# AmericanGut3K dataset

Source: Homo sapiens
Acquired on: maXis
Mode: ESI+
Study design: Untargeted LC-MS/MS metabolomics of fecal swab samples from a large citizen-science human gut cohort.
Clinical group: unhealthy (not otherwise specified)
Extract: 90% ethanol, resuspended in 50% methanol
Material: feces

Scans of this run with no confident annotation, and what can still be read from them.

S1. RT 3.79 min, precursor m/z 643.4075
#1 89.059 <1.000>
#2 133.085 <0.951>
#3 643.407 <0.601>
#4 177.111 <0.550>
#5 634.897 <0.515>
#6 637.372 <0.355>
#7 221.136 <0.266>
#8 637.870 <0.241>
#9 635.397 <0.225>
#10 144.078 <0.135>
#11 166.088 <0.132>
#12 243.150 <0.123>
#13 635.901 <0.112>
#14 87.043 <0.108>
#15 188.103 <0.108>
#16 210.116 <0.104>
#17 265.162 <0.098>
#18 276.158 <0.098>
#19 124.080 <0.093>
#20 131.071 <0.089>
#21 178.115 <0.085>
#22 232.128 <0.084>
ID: Low-mass fragments fit 131.071 C6H11O3+, 89.059 C4H9O2+, 87.043 C4H7O2+. Often a marker: 89.059 (polyethylene glycol unit); isomers are possible. No confident formula. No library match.

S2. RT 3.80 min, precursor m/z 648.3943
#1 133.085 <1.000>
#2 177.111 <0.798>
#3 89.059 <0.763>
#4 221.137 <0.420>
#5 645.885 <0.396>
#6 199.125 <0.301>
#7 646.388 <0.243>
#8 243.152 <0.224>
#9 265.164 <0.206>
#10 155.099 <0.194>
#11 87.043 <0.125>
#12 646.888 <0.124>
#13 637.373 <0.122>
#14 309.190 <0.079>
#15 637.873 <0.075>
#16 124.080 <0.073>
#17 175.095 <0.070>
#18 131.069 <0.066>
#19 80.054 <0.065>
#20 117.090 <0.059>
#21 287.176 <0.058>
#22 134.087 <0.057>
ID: Ion formula probably C32H58NO12+. This scan alone may not settle the call.
Assigned peaks: 309.190 C14H29O7+; 265.164 C12H25O6+; 175.095 C8H15O4+; 133.085 C6H13O3+; 117.090 C6H13O2+; 89.059 C4H9O2+; 87.043 C4H7O2+

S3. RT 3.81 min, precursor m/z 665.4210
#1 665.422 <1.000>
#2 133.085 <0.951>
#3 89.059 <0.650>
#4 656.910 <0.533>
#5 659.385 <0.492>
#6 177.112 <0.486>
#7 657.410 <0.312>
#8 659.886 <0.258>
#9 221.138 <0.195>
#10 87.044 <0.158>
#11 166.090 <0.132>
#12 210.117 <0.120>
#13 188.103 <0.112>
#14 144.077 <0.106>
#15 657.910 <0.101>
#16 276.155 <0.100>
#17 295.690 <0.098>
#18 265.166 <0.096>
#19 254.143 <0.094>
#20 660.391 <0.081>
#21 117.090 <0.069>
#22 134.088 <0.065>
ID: Ion formula probably C32H66KO11+. This scan alone may not settle the call.
Possible structures for C32H66O11 [M+K]+ (probability): CCCCCCCCCCCCOCCOCCOCCOCCOCCOCCOCCOCCOCCOCCO 0.24; something else 0.76
Assigned peaks: 665.422 C32H66KO11+ (precursor); 133.085 C6H13O3+; 117.090 C6H13O2+; 89.059 C4H9O2+; 87.044 C4H7O2+

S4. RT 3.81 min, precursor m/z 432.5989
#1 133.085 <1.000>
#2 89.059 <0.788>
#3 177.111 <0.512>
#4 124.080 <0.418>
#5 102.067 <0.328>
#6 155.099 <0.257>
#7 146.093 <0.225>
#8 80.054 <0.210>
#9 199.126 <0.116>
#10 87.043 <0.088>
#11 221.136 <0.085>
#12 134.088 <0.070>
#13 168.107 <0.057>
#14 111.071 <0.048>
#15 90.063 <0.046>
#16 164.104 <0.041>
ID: Low-mass fragments fit 89.059 C4H9O2+, 87.043 C4H7O2+. Often a marker: 89.059 (polyethylene glycol unit); isomers are possible. No confident formula. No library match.

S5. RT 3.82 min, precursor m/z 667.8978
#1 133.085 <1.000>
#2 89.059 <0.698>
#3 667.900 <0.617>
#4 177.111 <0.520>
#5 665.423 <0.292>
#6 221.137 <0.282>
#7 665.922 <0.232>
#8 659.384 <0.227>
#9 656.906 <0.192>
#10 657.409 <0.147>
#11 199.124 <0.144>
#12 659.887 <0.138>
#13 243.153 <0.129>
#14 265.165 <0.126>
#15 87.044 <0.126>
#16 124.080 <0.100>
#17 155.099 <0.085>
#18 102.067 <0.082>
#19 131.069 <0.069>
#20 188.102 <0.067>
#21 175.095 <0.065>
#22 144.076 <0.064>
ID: Low-mass fragments fit 144.076 C5H10N3O2+, 89.059 C4H9O2+, 87.044 C4H7O2+. Often a marker: 89.059 (polyethylene glycol unit); isomers are possible. No confident formula. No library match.

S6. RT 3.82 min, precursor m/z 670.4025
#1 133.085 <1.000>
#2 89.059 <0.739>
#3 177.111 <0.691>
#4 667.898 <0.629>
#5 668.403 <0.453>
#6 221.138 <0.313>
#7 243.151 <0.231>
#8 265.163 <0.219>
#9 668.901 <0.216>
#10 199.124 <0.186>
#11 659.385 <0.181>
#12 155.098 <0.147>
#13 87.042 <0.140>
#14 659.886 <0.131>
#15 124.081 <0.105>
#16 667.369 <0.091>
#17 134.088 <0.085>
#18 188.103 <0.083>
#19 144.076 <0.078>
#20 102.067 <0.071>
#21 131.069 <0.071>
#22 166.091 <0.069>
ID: Ion formula probably C31H60NO14+. Another ion of the same compound would help confirm this.
Assigned peaks: 265.163 C12H25O6+; 133.085 C6H13O3+; 89.059 C4H9O2+

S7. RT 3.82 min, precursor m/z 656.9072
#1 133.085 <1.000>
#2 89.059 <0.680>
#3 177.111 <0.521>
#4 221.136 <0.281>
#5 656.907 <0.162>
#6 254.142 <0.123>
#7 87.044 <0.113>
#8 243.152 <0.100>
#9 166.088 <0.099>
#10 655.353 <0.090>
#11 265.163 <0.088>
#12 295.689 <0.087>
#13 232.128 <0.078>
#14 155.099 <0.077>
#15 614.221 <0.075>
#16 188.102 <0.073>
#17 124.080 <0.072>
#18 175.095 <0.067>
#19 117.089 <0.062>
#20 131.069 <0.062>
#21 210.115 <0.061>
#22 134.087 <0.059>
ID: Low-mass fragments fit 89.059 C4H9O2+, 87.044 C4H7O2+. Often a marker: 89.059 (polyethylene glycol unit); isomers are possible. No confident formula. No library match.

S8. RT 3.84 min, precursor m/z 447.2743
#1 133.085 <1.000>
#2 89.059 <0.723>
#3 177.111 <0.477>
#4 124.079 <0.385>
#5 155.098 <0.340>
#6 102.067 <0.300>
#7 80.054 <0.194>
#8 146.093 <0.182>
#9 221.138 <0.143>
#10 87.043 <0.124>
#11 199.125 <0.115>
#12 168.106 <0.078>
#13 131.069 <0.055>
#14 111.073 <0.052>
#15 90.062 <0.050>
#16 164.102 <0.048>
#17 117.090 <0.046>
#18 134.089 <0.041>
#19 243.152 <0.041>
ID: Low-mass fragments fit 89.059 C4H9O2+, 87.043 C4H7O2+. Often a marker: 89.059 (polyethylene glycol unit); isomers are possible. No confident formula. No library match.

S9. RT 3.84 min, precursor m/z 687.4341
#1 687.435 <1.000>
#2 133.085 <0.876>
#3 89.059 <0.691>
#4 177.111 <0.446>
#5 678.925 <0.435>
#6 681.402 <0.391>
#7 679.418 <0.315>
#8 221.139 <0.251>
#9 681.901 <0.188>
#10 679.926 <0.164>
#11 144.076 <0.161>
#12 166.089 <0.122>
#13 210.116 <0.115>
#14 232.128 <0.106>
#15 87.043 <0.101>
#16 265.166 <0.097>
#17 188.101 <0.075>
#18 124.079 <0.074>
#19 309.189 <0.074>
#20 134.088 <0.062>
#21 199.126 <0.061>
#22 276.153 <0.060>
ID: Low-mass fragments fit 144.076 C5H10N3O2+, 89.059 C4H9O2+, 87.043 C4H7O2+. Often a marker: 89.059 (polyethylene glycol unit); isomers are possible. No confident formula. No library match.

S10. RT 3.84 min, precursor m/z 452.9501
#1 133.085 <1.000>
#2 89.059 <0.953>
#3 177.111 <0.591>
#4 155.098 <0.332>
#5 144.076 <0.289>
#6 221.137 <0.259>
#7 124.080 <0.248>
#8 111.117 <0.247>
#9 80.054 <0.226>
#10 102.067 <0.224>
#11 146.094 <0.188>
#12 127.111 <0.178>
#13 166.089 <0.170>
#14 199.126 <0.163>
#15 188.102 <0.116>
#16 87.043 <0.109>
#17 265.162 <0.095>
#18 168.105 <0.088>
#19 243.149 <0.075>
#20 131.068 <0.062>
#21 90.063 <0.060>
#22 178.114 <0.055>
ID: Low-mass fragments fit 111.117 C8H15+, 89.059 C4H9O2+, 87.043 C4H7O2+. Often a marker: 89.059 (polyethylene glycol unit); isomers are possible. Tentative formulas, best first: C12H17BrCl2KN4O3+, score 0.24. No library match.

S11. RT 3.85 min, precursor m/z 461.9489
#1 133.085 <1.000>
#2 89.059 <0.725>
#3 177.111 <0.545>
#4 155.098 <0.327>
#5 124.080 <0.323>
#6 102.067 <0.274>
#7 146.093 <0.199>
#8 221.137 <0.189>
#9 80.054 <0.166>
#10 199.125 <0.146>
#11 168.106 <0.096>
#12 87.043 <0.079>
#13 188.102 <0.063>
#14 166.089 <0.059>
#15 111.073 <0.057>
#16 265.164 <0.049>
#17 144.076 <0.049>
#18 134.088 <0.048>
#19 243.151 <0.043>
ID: Low-mass fragments fit 89.059 C4H9O2+, 87.043 C4H7O2+. Often a marker: 89.059 (polyethylene glycol unit); isomers are possible. No confident formula. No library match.

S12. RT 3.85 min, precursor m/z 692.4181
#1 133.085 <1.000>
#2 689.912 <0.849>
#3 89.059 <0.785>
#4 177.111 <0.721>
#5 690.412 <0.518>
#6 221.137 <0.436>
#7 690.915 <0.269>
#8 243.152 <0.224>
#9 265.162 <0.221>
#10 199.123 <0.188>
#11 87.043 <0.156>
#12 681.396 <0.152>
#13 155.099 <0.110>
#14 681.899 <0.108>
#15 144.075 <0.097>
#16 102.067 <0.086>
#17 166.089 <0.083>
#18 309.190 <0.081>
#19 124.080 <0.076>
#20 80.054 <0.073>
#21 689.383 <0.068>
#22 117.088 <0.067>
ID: Ion formula probably C34H62NO13+. This scan alone may not settle the call.
Assigned peaks: 309.190 C14H29O7+; 265.162 C12H25O6+; 133.085 C6H13O3+; 89.059 C4H9O2+; 87.043 C4H7O2+

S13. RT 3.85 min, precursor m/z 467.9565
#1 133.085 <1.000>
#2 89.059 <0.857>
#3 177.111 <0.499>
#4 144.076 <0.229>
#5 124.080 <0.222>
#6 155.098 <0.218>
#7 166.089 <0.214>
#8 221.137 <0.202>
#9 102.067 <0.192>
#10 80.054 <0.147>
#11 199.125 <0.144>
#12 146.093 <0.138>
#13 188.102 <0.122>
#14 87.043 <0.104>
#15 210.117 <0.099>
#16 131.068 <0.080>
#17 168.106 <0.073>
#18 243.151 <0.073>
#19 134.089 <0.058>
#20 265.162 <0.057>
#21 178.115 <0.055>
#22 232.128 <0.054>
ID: Low-mass fragments fit 89.059 C4H9O2+, 87.043 C4H7O2+. Often a marker: 89.059 (polyethylene glycol unit); isomers are possible. No confident formula. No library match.

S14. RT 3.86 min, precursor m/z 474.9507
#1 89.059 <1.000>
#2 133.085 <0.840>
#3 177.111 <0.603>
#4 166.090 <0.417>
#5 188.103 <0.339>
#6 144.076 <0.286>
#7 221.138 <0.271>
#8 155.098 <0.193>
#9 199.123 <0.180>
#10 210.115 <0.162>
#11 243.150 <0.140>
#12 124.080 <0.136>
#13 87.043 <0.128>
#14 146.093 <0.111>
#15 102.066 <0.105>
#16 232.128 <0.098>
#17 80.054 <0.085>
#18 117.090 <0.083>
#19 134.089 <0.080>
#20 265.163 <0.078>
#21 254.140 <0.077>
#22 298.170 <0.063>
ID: Low-mass fragments fit 89.059 C4H9O2+, 87.043 C4H7O2+. Often a marker: 89.059 (polyethylene glycol unit); isomers are possible. No confident formula. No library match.

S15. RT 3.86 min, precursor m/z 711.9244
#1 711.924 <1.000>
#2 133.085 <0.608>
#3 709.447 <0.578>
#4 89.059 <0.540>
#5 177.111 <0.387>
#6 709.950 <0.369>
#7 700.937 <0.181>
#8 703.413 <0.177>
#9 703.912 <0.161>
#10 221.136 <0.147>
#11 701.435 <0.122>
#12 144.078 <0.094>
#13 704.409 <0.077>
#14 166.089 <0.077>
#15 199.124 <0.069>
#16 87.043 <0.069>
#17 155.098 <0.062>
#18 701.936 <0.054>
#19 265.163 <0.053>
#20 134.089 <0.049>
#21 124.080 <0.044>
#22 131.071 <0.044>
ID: Low-mass fragments fit 131.071 C6H11O3+, 89.059 C4H9O2+. Often a marker: 89.059 (polyethylene glycol unit); isomers are possible. No confident formula. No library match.

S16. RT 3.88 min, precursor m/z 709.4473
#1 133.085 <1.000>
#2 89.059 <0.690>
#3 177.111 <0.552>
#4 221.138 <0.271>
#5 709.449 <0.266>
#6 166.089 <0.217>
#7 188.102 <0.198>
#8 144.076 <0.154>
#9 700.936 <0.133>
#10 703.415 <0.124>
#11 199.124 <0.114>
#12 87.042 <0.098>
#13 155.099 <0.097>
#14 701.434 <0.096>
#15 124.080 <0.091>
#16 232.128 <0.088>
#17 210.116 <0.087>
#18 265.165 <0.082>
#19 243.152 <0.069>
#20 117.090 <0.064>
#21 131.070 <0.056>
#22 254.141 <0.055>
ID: Ion formula probably C34H65N2O13+. Another ion of the same compound would help confirm this.
Assigned peaks: 709.449 C34H65N2O13+ (precursor); 265.165 C12H25O6+; 199.124 C13H15N2+; 133.085 C6H13O3+; 131.070 C6H11O3+; 89.059 C4H9O2+

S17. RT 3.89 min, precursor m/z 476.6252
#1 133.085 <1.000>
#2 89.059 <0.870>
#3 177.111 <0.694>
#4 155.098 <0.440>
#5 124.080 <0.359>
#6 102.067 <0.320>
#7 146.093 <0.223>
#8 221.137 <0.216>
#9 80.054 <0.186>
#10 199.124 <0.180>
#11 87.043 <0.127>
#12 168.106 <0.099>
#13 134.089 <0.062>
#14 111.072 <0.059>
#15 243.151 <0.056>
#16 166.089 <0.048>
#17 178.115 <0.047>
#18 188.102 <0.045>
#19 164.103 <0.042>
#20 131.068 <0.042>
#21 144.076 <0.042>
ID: Low-mass fragments fit 89.059 C4H9O2+, 87.043 C4H7O2+. Often a marker: 89.059 (polyethylene glycol unit); isomers are possible. No confident formula. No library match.

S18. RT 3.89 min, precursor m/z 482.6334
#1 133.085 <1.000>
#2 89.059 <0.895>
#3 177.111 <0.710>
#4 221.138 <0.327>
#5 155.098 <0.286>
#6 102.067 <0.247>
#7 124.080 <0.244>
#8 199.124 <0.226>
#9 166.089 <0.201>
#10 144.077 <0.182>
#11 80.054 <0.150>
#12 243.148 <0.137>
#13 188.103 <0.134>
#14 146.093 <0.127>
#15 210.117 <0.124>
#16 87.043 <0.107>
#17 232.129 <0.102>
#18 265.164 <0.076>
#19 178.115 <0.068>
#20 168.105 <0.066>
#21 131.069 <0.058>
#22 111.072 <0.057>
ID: Low-mass fragments fit 89.059 C4H9O2+, 87.043 C4H7O2+. Often a marker: 89.059 (polyethylene glycol unit); isomers are possible. No confident formula. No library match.

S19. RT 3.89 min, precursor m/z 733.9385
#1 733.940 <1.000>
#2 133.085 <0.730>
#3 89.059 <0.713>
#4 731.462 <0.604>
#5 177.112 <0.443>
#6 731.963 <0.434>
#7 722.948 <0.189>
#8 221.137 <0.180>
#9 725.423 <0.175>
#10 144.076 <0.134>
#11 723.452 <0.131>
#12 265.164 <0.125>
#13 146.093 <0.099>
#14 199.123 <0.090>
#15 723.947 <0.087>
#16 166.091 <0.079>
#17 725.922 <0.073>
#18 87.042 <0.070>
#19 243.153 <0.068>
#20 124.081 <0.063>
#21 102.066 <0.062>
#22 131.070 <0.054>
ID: Low-mass fragments fit 144.076 C5H10N3O2+, 89.059 C4H9O2+. Often a marker: 89.059 (polyethylene glycol unit); isomers are possible. No confident formula. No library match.

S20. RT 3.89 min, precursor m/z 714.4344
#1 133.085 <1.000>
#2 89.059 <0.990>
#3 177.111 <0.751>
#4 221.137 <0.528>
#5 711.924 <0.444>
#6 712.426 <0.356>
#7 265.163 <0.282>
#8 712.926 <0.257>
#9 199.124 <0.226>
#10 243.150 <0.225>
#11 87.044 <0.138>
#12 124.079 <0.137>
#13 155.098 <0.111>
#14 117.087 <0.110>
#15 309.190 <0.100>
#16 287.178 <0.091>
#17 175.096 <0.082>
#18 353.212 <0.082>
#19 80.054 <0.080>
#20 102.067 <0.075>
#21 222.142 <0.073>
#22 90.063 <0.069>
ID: Low-mass fragments fit 89.059 C4H9O2+, 87.044 C4H7O2+. Often a marker: 89.059 (polyethylene glycol unit); isomers are possible. No confident formula. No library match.

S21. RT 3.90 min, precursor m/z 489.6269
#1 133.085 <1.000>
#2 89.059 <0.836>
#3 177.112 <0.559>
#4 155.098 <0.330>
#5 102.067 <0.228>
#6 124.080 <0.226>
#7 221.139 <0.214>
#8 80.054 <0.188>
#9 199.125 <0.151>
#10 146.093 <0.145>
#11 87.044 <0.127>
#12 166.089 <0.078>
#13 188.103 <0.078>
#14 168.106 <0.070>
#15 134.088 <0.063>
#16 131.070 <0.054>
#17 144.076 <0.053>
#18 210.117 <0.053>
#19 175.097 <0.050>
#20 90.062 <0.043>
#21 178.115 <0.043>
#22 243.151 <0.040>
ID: Low-mass fragments fit 144.076 C5H10N3O2+, 89.059 C4H9O2+, 87.044 C4H7O2+. Often a marker: 89.059 (polyethylene glycol unit); isomers are possible. No confident formula. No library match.

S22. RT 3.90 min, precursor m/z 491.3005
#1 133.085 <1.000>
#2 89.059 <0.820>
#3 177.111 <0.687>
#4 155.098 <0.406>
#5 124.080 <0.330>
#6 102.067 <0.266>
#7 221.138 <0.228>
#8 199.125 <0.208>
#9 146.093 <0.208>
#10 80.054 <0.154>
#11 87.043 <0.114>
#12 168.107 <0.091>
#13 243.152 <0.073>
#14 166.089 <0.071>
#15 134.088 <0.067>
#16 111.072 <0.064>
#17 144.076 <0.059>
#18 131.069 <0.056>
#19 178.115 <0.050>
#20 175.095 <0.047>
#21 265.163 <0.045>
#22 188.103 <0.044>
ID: Ion formula probably C28H43O7+. This scan alone may not settle the call.
Assigned peaks: 265.163 C12H25O6+; 175.095 C8H15O4+; 131.069 C6H11O3+; 87.043 C4H7O2+
